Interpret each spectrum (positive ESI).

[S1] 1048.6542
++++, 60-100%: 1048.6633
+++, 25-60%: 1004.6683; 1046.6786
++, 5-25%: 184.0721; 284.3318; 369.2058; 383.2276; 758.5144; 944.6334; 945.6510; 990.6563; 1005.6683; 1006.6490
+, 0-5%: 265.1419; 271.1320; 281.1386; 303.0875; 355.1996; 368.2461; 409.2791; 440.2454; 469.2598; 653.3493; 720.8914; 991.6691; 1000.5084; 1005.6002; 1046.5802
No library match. No confident formula. Neutral losses: C2H2O to 1006.6490, CO2 to 1004.6683. Observed at 6.9 min.

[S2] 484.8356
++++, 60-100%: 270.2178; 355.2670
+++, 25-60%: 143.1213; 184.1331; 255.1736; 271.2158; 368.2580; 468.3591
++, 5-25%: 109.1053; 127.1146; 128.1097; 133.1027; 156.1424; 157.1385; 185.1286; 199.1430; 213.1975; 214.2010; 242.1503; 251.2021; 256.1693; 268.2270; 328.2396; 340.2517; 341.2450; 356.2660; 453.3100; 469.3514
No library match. No confident formula. By mass alone: 133.1027 C10H13+. Observed at 7.2 min.

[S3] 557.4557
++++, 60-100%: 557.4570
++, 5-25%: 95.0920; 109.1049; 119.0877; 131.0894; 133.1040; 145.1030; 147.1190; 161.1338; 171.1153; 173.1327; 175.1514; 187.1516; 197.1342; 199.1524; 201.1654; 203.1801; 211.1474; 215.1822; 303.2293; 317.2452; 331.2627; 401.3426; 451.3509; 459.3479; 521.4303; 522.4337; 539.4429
Tentative composition C36H61O4+. Observed at 7.3 min.

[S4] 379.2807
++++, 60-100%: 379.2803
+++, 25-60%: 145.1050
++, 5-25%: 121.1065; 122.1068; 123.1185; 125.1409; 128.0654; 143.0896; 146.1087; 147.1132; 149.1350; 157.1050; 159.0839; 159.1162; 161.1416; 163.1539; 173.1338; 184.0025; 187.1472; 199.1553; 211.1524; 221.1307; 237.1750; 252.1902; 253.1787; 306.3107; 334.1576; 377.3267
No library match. No confident formula. By mass alone: 173.1338 C13H17+, 161.1416 C6H17N4O+, 147.1132 C6H15N2O2+, 123.1185 C9H15+. Observed at 7.4 min.

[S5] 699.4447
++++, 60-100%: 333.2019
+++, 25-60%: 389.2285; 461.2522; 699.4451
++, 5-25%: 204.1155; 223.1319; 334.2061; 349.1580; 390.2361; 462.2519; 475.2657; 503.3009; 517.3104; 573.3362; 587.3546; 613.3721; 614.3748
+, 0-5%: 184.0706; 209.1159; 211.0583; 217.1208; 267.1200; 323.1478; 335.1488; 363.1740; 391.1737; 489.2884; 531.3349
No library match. Ranked ion formulas (unconfirmed): C43H57F2N4O2+, score 0.13. Observed at 8.5 min.

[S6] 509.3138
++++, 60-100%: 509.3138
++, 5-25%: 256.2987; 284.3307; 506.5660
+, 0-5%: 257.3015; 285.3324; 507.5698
Tentative composition C30H47NaO3P+. This ion alone may not settle the call. Observed at 8.6 min.

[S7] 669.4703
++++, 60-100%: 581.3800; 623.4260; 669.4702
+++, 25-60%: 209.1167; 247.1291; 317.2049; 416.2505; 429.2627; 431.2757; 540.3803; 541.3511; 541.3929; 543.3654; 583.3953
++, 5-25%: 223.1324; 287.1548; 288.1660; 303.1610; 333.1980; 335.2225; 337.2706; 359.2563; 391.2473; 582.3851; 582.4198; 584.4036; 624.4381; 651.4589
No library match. Ranked ion formulas (unconfirmed): C36H65N2O9+, score 0.51. If right, neutral C36H64N2O9, [M+H]+. Assuming C36H65N2O9+: main product ions: 651.4589 C36H63N2O8+, 623.4260 C34H59N2O8+, 583.3953 C31H55N2O8+, 581.3800 C31H53N2O8+, 543.3654 C28H51N2O8+, 541.3929 C34H53O5+, 431.2757 C21H39N2O7+, 429.2627 C21H37N2O7+, 359.2563 C18H35N2O5+, 337.2706 C16H37N2O5+, 335.2225 C20H31O4+, 333.1980 C22H25N2O+, 317.2049 C22H25N2+, 303.1610 C18H23O4+, 287.1548 C20H19N2+, 247.1291 C10H19N2O5+, 223.1324 C13H19O3+. Observed at 8.7 min.

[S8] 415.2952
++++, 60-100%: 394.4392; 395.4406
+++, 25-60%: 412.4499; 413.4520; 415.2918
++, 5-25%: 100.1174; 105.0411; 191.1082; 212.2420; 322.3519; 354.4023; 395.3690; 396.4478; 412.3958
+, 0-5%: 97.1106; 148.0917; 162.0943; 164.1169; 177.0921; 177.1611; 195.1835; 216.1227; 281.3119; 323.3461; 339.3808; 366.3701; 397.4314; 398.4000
Tentative composition C28H40NaO+. This ion alone may not settle the call. Some main peaks are unassigned, so the spectrum may be mixed. Observed at 9.0 min.

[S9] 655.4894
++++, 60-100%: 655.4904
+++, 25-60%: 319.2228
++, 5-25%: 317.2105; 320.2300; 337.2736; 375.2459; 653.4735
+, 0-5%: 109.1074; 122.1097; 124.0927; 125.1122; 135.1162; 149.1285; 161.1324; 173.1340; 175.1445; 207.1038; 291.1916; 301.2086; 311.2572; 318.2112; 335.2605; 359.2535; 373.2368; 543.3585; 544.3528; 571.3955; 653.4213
Tentative composition C39H68NaO6+. Observed at 9.0 min.

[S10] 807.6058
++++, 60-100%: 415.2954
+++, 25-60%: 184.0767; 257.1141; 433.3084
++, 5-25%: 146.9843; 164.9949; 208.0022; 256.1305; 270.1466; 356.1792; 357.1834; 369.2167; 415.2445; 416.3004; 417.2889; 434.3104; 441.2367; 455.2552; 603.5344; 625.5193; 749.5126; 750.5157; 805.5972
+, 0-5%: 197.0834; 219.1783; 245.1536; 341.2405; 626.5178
Tentative composition C56H80NaO2+. This ion alone may not settle the call. Some main peaks are unassigned, so the spectrum may be mixed. Observed at 9.0 min.

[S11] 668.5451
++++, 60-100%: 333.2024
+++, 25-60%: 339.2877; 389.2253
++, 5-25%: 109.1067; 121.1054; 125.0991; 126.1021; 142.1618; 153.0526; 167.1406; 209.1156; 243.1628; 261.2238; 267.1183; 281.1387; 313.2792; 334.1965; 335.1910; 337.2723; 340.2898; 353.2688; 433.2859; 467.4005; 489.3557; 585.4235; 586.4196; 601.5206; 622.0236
Tentative composition C39H74NO7+. Some main peaks are unassigned, so the spectrum may be mixed. Observed at 9.5 min.

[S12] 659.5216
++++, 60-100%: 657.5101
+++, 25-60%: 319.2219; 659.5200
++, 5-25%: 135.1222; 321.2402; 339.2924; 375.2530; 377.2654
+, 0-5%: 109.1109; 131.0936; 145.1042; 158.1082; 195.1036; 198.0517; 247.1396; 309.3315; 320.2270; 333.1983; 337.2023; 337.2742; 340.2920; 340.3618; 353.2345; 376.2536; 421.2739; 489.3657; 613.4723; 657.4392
Tentative composition C39H72NaO6+. The call may need more than this one scan. Observed at 9.6 min.

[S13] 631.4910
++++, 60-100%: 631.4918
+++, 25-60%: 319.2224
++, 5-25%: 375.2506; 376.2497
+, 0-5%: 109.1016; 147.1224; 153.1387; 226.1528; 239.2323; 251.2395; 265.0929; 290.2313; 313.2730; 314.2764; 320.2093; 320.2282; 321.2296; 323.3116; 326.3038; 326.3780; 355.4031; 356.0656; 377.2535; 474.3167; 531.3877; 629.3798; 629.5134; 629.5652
Tentative composition C37H68NaO6+. This scan alone may not settle the call. Observed at 9.6 min.

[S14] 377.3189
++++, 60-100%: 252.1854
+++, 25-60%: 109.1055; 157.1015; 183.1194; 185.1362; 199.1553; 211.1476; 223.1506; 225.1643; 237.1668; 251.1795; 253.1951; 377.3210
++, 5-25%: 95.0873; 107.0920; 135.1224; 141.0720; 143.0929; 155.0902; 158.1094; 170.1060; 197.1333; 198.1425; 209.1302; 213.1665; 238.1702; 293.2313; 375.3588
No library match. No confident formula. By mass alone: 143.0929 C5H11N4O+, 95.0873 C7H11+. Observed at 9.8 min.

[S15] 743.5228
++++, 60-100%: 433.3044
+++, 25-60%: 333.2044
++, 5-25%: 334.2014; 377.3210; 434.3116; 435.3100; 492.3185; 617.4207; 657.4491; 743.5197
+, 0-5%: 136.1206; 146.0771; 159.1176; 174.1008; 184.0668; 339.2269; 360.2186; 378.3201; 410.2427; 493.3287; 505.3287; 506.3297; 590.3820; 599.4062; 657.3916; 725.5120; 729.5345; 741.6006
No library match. Ranked ion formulas (unconfirmed): C43H71N2O8+, score 0.27. Observed at 10.6 min.

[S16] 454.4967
++++, 60-100%: 300.3258 [C19H42NO+]
++, 5-25%: 282.3146; 301.3282; 452.5156
Tentative composition C30H64NO+. Observed at 12.0 min.

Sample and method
Species: Trachymyrmex septentrionalis fungus garden with Trichoderma
Acquired on: impact
Treatment: Trichoderma sp. JKS1884
Material: fungus garden
Extract: dichloromethane-methanol 2:1
Title: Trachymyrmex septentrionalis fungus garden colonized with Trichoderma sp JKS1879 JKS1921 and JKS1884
